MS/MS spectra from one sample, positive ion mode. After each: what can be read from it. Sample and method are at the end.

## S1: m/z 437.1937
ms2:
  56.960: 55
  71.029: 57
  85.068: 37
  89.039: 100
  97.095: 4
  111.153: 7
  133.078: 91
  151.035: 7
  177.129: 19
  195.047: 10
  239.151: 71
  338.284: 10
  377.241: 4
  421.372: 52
Tentative composition C24H30NaO6+. A better scan would help confirm this. Some main peaks are unassigned, so the spectrum may be mixed. Elutes at 948 s.

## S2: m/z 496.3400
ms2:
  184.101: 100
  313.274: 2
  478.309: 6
Tentative composition C24H51NO7P+. Confidence 0.89. Elutes at 948 s.

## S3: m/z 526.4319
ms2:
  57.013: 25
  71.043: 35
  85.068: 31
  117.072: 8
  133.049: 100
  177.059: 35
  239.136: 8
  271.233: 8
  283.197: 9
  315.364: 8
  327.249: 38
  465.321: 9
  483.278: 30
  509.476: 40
Tentative composition C27H60NO8+. A better scan would help confirm this. Some main peaks are unassigned, so the spectrum may be mixed. Elutes at 948 s.

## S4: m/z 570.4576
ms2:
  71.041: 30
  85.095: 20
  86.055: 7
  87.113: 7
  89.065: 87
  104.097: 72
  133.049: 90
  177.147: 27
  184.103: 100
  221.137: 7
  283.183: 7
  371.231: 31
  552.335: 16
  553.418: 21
The ion is C29H64NO9+. A better scan would help confirm this. Some main peaks are unassigned, so the spectrum may be mixed. Elutes at 949 s.

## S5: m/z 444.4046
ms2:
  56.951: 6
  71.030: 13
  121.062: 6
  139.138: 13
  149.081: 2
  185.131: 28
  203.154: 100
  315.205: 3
The ion is C26H54NO4+. A better scan would help confirm this. Some main peaks are unassigned, so the spectrum may be mixed. Elutes at 949 s.

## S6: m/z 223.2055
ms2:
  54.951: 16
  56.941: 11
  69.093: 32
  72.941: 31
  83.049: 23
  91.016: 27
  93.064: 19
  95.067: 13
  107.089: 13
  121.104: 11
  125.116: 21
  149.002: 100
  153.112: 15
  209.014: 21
Tentative composition C15H27O+. Some main peaks are unassigned, so the spectrum may be mixed. Elutes at 949 s.

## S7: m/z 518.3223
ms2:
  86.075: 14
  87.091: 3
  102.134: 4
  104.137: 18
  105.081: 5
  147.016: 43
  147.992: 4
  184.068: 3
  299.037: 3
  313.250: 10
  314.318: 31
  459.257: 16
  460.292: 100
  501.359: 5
Tentatively the lipid LPC 16:0 (C24H50NO7P, [M+Na]+). A better scan would help confirm this. Confidence 0.60. Elutes at 949 s.

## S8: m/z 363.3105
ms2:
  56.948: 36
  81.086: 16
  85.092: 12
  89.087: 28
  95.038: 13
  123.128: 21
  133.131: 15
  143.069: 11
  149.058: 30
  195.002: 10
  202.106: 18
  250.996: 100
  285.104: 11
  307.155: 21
The ion is C20H43O5+. A better scan would help confirm this. Some main peaks are unassigned, so the spectrum may be mixed. Elutes at 949 s.

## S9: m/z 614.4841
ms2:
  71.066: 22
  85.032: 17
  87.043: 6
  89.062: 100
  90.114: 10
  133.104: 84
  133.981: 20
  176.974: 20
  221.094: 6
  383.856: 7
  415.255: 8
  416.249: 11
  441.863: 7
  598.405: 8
Tentative composition C31H68NO10+. Some main peaks are unassigned, so the spectrum may be mixed. Elutes at 949 s.

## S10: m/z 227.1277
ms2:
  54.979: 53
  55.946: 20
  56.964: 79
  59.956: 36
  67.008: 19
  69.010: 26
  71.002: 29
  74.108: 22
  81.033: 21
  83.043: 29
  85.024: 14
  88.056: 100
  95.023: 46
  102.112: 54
The ion is C12H19O4+. A better scan would help confirm this. Some main peaks are unassigned, so the spectrum may be mixed. Elutes at 949 s.

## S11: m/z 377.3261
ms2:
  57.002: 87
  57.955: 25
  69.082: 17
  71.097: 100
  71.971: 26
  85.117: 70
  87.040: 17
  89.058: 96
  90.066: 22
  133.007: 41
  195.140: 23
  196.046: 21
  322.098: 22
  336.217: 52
The ion is C21H45O5+. A better scan would help confirm this. Some main peaks are unassigned, so the spectrum may be mixed. Elutes at 949 s.

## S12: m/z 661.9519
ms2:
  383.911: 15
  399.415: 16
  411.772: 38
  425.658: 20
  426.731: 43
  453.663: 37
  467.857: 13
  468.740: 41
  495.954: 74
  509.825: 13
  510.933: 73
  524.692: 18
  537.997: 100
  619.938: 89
Reads as inorganic or metal-containing ion. Confidence 0.65. Elutes at 949 s.

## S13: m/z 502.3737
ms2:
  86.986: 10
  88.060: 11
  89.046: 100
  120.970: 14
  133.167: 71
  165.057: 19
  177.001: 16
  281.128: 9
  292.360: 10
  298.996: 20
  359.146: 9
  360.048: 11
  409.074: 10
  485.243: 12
Tentative composition C27H52NO7+. Some main peaks are unassigned, so the spectrum may be mixed. Elutes at 949 s.

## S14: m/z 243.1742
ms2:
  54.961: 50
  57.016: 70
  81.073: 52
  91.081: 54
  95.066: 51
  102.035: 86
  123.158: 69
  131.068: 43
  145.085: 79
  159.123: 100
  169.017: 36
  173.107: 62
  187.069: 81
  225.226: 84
No confident formula. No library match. Elutes at 949 s.

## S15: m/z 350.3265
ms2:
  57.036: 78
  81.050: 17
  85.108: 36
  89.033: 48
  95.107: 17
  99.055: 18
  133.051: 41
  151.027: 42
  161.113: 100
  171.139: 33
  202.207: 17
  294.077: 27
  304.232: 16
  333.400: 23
No confident formula. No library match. Elutes at 949 s.

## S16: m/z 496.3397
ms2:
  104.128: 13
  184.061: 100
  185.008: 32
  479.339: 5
Tentative composition C24H51NO7P+. A better scan would help confirm this. Elutes at 950 s.

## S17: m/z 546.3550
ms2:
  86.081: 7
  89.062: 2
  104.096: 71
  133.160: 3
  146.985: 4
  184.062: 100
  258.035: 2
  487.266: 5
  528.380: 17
The ion is C28H53NO7P+. A better scan would help confirm this. Elutes at 950 s.

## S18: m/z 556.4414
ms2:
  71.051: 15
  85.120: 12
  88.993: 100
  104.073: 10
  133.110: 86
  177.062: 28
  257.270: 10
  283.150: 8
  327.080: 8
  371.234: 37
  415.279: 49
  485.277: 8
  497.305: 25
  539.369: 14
The ion is C28H62NO9+. A better scan would help confirm this. Some main peaks are unassigned, so the spectrum may be mixed. Elutes at 950 s.

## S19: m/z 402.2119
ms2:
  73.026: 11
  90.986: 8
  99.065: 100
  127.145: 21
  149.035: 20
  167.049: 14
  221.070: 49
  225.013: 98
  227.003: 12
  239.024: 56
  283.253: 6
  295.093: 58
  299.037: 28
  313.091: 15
Reads as siloxane background ion. A better scan would help confirm this. Confidence 0.93. Elutes at 950 s.

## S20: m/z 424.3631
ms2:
  60.005: 18
  71.044: 8
  83.057: 5
  84.991: 100  # C3HO3+
  89.026: 18
  101.084: 6
  133.058: 12
  144.176: 5
  229.009: 13
  240.247: 5
  241.066: 6
  271.021: 9
  366.344: 14
  367.261: 12
[M+NH4]+ of C22H46O6; probably Laureth-5, CCCCCCCCCCCCOCCOCCOCCOCCOCCO or a near isomer. Class: Organooxygen compounds. A better scan would help confirm this. Confidence 0.73. Elutes at 950 s.
Possible structures for C22H46O6 [M+NH4]+ (probability): Laureth-5, CCCCCCCCCCCCOCCOCCOCCOCCOCCO: 0.44 | CCCCCCCCCCC(C)OCCOCCOCCOCCOCCO: 0.15 | CCCCCCCCCC(CC)OCCOCCOCCOCCOCCO: 0.08 | CCCCCCCC(CCCC)OCCOCCOCCOCCOCCO: 0.04 | not listed: 0.29

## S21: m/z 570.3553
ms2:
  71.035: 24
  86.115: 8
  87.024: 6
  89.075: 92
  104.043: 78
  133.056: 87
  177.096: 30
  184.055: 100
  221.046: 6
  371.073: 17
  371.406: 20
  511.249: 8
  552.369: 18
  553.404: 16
The ion is C30H53NO7P+. A better scan would help confirm this. Some main peaks are unassigned, so the spectrum may be mixed. Elutes at 950 s.

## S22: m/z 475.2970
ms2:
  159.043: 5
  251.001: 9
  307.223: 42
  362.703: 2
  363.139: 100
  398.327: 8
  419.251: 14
The ion is C28H44O4P+. A better scan would help confirm this. Some main peaks are unassigned, so the spectrum may be mixed. Elutes at 950 s.

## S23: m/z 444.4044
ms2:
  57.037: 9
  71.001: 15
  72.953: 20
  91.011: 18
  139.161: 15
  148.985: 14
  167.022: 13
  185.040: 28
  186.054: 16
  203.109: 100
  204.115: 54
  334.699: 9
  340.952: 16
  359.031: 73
Tentative composition C26H54NO4+. A better scan would help confirm this. Some main peaks are unassigned, so the spectrum may be mixed. Elutes at 950 s.

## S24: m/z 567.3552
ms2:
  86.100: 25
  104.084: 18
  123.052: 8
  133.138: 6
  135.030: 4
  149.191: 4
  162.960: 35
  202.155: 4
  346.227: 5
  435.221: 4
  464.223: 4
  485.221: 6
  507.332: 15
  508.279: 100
Losses from the precursor: C3H9N to 508.279, C2H4O2 to 507.332. No confident formula. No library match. Elutes at 950 s.

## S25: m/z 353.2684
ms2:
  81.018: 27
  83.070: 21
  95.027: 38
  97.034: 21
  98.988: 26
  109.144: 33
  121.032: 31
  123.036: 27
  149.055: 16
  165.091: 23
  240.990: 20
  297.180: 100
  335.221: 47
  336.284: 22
No confident formula. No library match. Elutes at 950 s.

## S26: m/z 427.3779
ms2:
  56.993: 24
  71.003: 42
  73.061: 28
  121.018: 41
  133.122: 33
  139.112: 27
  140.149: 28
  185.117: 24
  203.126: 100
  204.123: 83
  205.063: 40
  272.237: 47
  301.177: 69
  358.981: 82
Ion C26H51O4+, likely [M+H]+ of C26H50O4; structure open. Some main peaks are unassigned, so the spectrum may be mixed. Elutes at 950 s.

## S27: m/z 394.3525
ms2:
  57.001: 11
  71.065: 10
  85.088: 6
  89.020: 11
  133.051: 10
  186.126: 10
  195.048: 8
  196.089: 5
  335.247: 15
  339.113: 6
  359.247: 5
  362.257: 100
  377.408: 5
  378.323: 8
The ion is C21H48NO5+. A better scan would help confirm this. Some main peaks are unassigned, so the spectrum may be mixed. Elutes at 951 s.

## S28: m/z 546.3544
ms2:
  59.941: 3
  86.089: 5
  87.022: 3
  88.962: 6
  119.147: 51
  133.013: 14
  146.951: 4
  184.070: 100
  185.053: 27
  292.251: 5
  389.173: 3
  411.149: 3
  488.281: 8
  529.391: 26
Tentative composition C28H53NO7P+. A better scan would help confirm this. Elutes at 951 s.

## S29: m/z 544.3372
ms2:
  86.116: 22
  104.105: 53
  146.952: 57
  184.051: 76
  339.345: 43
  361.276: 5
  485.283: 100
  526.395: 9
The ion is C26H52NNaO7P+. A better scan would help confirm this. Elutes at 952 s.

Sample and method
Species: Homo sapiens
MS platform: Orbitrap Eclipse
Run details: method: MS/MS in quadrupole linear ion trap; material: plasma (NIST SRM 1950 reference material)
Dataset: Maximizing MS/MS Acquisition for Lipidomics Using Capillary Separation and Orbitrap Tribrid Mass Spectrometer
Tags: lipidomics, nanoLC, tribrid instrument
MassIVE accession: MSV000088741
